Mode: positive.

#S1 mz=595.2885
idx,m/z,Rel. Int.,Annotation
1,335.2585,100,C21H35O3+
2,95.0856,20,C7H11+
3,81.0702,19,C6H9+
4,79.0545,11,C6H7+
5,93.0700,10,C7H9+
6,107.0854,9,C8H11+
7,109.1014,9,C8H13+
8,121.1012,5,C9H13+
9,135.1169,4,C10H15+
10,119.0858,4,
11,131.0850,3,
12,91.0543,3,
13,463.9997,3,
14,105.0699,2,
15,324.7692,2,
16,486.1671,2,
17,201.0647,2,
18,166.8323,2,
Call: Likely the lipid LPI 18:3 (C27H47O12P, [M+H]+). (p = 0.73). Elutes at 275 s.

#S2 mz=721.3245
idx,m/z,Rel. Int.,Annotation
1,549.4874,100,
2,561.2515,70,
3,621.2702,57,C36H37N4O6+
4,95.0856,31,C7H11+
5,83.0856,30,C6H11+
6,97.1013,14,C7H13+
7,81.0701,12,C6H9+
8,85.1015,10,C6H13+
9,622.2764,9,
10,239.2377,9,C16H31O+
11,372.6634,7,
12,211.0426,6,
13,653.1158,6,
14,334.3948,6,
15,342.7199,6,
16,188.9672,6,
Call: C41H45N4O8+; most likely C41H44N4O8 as [M+H]+. No structure assigned. A better scan would help confirm this. (p = 0.83). Elutes at 336 s.

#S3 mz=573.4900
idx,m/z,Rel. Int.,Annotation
1,573.4850,100,C37H65O4+ precursor
2,313.2737,82,C19H37O3+
3,95.0856,75,C7H11+
4,93.0698,59,C7H9+
5,81.0701,55,C6H9+
6,109.1012,48,C8H13+
7,390.1815,44,
8,107.0856,41,C8H11+
9,121.1011,36,C9H13+
10,555.2625,31,
11,105.0701,30,C8H9+
12,83.0859,27,C6H11+
13,79.0545,26,C6H7+
14,119.0857,26,C9H11+
15,145.1013,25,C11H13+
16,91.0543,24,C7H7+
17,131.0855,24,C10H11+
18,346.1931,21,
Call: Tentative composition C37H65O4+. Elutes at 297 s.

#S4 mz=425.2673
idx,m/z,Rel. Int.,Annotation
1,169.0264,100,C4H10O5P+
2,113.0000,48,CH6O4P+
3,313.2739,36,C19H37O3+
4,95.0857,7,C7H11+
5,81.0702,5,C6H9+
6,85.1014,5,C6H13+
7,109.1014,4,C8H13+
8,83.0858,4,
9,125.0598,3,
10,105.0700,2,
11,187.0372,2,
12,145.1017,2,
13,123.1170,2,
Call: [M+H]+ of C20H41O7P; a weak lead is CCCCCCCCCCCCCCCC(=O)OCC(O)COP(=O)(O)OC or something close to it. Class: Glycerophospholipids. (p = 0.61). Elutes at 319 s.
Structure candidates for C20H41O7P [M+H]+, most likely first: CCCCCCCCCCCCCCCC(=O)OCC(O)COP(=O)(O)OC, p=61%; CCCCCCCCCCCCCCCC(=O)OC(CO)COP(=O)(O)OC (in silico), p=5%; other, p=34%

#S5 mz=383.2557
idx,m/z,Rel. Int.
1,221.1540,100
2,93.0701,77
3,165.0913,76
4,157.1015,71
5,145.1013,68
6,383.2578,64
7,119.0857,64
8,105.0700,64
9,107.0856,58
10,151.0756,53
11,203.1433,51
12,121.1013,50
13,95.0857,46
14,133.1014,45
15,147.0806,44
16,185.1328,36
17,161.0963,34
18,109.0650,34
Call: Fragments with one fitting formula: 157.1015 C12H13+, 145.1013 C11H13+, 133.1014 C10H13+, 121.1013 C9H13+, 119.0857 C9H11+, 109.0650 C7H9O+, 107.0856 C8H11+, 105.0700 C8H9+, 95.0857 C7H11+, 93.0701 C7H9+. Ranked ion formulas (unconfirmed): C20H35N2O5+ 0.25; C18H40O6P+ 0.15; C23H36NaO3+ 0.08. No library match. Elutes at 315 s.

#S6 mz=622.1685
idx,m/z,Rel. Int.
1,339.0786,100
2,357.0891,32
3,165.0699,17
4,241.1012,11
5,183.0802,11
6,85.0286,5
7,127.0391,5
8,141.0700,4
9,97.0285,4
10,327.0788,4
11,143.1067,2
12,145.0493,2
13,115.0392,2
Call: Fragments with one fitting formula: 85.0286 C4H5O2+. Ranked ion formulas (unconfirmed): C28H33NO13P+ 0.09. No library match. Elutes at 244 s.

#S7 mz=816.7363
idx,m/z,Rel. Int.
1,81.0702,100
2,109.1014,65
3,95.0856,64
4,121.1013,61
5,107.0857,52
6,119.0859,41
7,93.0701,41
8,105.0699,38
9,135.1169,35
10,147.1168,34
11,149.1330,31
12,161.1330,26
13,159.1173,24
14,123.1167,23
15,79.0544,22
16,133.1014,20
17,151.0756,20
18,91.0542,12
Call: Fragments with one fitting formula: 161.1330 C12H17+, 159.1173 C12H15+, 149.1330 C11H17+, 147.1168 C11H15+, 135.1169 C10H15+, 133.1014 C10H13+, 123.1167 C9H15+, 121.1013 C9H13+, 119.0859 C9H11+, 109.1014 C8H13+, 107.0857 C8H11+, 105.0699 C8H9+, 95.0856 C7H11+, 93.0701 C7H9+, 91.0542 C7H7+, 81.0702 C6H9+, 79.0544 C6H7+. No confident formula. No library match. Elutes at 414 s.

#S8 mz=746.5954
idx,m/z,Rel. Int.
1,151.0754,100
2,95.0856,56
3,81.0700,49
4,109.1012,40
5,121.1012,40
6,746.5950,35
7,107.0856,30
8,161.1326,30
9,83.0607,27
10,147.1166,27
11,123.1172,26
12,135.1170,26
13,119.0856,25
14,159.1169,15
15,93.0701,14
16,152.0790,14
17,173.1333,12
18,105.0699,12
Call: Fragments with one fitting formula: 173.1333 C13H17+, 161.1326 C12H17+, 159.1169 C12H15+, 147.1166 C11H15+, 135.1170 C10H15+, 123.1172 C9H15+, 121.1012 C9H13+, 119.0856 C9H11+, 109.1012 C8H13+, 107.0856 C8H11+, 105.0699 C8H9+, 95.0856 C7H11+, 93.0701 C7H9+, 83.0607 C4H7N2+, 81.0700 C6H9+. No confident formula. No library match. Elutes at 452 s.

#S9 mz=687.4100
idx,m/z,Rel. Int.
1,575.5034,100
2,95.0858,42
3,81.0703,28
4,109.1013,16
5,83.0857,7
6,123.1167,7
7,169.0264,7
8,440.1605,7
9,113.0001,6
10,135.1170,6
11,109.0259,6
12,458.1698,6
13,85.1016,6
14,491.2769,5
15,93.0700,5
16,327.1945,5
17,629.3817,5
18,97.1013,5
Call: Tentative composition C35H55N6O8+. This spectrum alone may not be enough to confirm it. Elutes at 314 s.

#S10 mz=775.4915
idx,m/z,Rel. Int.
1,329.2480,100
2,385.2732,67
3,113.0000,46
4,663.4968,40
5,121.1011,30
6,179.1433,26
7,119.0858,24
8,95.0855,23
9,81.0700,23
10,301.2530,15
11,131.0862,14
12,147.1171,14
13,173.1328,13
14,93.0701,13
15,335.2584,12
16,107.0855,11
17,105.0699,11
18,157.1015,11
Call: Fragments with one fitting formula: 173.1328 C13H17+, 157.1015 C12H13+, 147.1171 C11H15+, 131.0862 C10H11+, 121.1011 C9H13+, 119.0858 C9H11+, 107.0855 C8H11+, 105.0699 C8H9+, 95.0855 C7H11+, 93.0701 C7H9+, 81.0700 C6H9+. No confident formula. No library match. Elutes at 460 s.

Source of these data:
Species: Cucumis melo (melon)
Instrument: Q Exactive
Study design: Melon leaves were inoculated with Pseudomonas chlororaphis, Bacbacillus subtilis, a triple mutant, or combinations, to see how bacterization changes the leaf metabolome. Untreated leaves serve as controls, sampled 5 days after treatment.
Time: 5 days
Treatment: Bacillus subtilis 3610 alone
Material: leaves
Data set: bacterized leaves
MassIVE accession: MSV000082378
